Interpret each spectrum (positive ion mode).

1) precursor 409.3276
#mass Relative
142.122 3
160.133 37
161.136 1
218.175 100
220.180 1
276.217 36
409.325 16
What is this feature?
Assigned ions: 276.217 C14H30NO4+, 218.175 C11H24NO3+, 160.133 C8H18NO2+. Likely formula C20H44N2O6 ([M+H]+, ion C20H45N2O6+). RT 324 s.
Structure candidates for C20H44N2O6 [M+H]+, most likely first: CC(O)COC(C)CN(CCN(CC(C)O)CC(C)OCC(C)O)CC(C)O (in silico) (0.10) | other (0.90)

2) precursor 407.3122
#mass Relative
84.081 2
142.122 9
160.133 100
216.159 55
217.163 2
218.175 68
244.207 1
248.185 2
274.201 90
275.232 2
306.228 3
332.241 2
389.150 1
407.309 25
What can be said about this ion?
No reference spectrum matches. Tentative formulas, best first: C20H43N2O6+ 0.80. Low-mass fragments fit 160.133 C8H18NO2+, 142.122 C8H16NO+. RT 332 s.

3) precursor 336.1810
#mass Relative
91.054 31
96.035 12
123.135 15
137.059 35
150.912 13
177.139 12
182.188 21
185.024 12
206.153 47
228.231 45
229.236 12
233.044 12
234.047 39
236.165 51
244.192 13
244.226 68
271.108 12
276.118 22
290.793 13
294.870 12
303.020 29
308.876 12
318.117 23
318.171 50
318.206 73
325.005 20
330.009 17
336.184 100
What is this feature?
Main product ions: 206.153 C13H20NO+, 137.059 C8H9O2+, 91.054 C7H7+. Tentative composition C18H26NO5+. RT 333 s.

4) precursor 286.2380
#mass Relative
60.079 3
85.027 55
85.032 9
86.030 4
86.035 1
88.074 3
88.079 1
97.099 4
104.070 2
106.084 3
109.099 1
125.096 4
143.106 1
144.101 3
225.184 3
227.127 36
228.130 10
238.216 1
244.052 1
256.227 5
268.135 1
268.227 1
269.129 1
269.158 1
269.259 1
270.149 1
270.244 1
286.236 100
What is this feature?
Tentative composition C16H32NO3+. This ion alone may not settle the call. RT 336 s.

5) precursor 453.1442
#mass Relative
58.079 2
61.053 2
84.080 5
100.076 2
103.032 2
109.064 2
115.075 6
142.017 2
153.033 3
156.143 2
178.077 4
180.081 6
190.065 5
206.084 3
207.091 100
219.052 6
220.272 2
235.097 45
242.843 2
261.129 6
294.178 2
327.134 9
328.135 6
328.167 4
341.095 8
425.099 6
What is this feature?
Likely formula C22H21ClN6O3 ([M+H]+, ion C22H22ClN6O3+). A better scan would help confirm this. RT 337 s.

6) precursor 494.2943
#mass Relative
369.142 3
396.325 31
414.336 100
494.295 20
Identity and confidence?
Assigned ions: 414.336 C27H44NO2+, 396.325 C27H42NO+. Tentative composition C27H44NO5S+. RT 344 s.

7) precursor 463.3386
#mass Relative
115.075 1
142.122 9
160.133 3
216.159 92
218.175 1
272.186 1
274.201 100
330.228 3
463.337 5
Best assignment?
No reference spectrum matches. Tentative formulas, best first: C23H47N2O7+ 0.44. Low-mass fragments fit 142.122 C8H16NO+. RT 348 s.

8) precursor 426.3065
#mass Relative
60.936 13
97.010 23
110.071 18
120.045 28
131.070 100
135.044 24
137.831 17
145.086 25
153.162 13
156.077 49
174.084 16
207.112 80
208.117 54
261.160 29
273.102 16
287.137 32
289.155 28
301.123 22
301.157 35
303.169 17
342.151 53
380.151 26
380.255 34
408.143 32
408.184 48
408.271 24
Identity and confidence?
Tentative composition C20H44NO8+. A better scan would help confirm this. RT 351 s.

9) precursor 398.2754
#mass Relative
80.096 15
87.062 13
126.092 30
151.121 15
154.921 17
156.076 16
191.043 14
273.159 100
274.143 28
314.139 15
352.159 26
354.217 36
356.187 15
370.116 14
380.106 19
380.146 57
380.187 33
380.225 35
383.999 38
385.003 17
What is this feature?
The ion is C18H40NO8+. A better scan would help confirm this. RT 352 s.

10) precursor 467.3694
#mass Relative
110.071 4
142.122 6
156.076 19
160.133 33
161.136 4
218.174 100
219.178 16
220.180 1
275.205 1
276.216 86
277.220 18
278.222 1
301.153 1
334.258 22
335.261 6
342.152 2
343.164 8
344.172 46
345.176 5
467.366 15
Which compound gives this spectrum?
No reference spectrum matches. No confident formula. Low-mass fragments fit 160.133 C8H18NO2+, 156.076 C6H10N3O2+, 142.122 C8H16NO+. RT 353 s.

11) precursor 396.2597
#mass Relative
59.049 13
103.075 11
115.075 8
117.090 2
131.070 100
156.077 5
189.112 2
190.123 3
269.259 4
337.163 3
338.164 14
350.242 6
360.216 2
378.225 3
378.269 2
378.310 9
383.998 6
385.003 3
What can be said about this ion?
Likely formula C18H34O8 ([M+NH4]+, ion C18H38NO8+). A better scan would help confirm this. RT 357 s.

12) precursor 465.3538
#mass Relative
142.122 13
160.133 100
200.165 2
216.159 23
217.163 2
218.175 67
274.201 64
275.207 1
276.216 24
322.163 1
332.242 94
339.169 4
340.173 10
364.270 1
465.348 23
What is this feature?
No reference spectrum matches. Tentative formulas, best first: C23H49N2O7+ 0.79. Assuming C23H49N2O7+: peaks explained: 332.242 C17H34NO5+, 276.216 C14H30NO4+, 274.201 C14H28NO4+, 218.175 C11H24NO3+, 216.159 C11H22NO3+, 160.133 C8H18NO2+. RT 358 s.

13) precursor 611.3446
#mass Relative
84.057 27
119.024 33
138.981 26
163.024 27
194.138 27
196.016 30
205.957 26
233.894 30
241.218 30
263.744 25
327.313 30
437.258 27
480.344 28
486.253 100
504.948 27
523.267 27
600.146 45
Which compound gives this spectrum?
The ion is C33H47N4O7+. A better scan would help confirm this. RT 359 s.

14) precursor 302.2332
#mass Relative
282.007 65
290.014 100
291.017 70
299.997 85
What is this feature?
Tentative composition C16H32NO4+. A better scan would help confirm this. RT 368 s.

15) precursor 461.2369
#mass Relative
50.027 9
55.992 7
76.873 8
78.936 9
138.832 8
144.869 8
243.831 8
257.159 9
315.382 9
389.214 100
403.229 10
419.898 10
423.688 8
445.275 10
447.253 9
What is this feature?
Likely formula C20H38O10 ([M+Na]+, ion C20H38NaO10+). Class: Carboxylic acids and derivatives. A better scan would help confirm this. RT 369 s.
Structure candidates for C20H38O10 [M+Na]+, most likely first: CC(COC(C)COC(C)COC(C)COC(C)COC(C)C(=O)O)OCC(=O)O (in silico) (0.10) | C=CCOCCOCCOCCOCCOCCOCCOCCOCCC(=O)O (0.06) | other (0.84)

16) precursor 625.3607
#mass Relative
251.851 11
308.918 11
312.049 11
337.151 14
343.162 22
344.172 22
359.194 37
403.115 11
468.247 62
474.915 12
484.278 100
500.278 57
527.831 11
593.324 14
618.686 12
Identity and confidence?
Tentative composition C34H49N4O7+. RT 377 s.

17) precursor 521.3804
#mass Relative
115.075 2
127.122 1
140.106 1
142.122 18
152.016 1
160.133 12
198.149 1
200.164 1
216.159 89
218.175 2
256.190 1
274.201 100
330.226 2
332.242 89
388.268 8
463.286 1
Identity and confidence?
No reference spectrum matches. Tentative formulas, best first: C26H53N2O8+ 0.70. Assuming C26H53N2O8+: main product ions: 332.242 C17H34NO5+, 274.201 C14H28NO4+. RT 378 s.

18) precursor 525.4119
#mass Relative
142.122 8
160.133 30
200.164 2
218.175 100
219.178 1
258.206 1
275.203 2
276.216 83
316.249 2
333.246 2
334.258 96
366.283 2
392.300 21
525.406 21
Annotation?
Assigned ions: 392.300 C20H42NO6+, 334.258 C17H36NO5+, 276.216 C14H30NO4+, 218.175 C11H24NO3+, 160.133 C8H18NO2+, 142.122 C8H16NO+. [M+H]+ of C26H56N2O8; a weak lead is CC(O)COC(C)CN(CCN(CC(C)OCC(C)O)CC(C)OCC(C)O)CC(C)OCC(C)O or something close to it. Class: Organooxygen compounds. RT 378 s.
Structure candidates for C26H56N2O8 [M+H]+, most likely first: CC(O)COC(C)CN(CCN(CC(C)OCC(C)O)CC(C)OCC(C)O)CC(C)OCC(C)O (0.29) | CC(CO)OCC(C)N(CCN(CC(C)OC(C)CO)C(C)COC(C)CO)CC(C)OC(C)CO (0.04) | other (0.67)

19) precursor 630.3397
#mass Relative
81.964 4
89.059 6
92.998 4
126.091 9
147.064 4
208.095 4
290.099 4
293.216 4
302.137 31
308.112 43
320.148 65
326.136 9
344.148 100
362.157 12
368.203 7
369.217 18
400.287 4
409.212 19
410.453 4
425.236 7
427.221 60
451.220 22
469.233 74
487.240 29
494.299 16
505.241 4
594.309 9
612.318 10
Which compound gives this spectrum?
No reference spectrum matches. No confident formula. Low-mass fragments fit 126.091 C7H12NO+, 89.059 C4H9O2+. RT 380 s.

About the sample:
Source given for the study: environmental samples
Instrument: LTQ Orbitrap Elite
Study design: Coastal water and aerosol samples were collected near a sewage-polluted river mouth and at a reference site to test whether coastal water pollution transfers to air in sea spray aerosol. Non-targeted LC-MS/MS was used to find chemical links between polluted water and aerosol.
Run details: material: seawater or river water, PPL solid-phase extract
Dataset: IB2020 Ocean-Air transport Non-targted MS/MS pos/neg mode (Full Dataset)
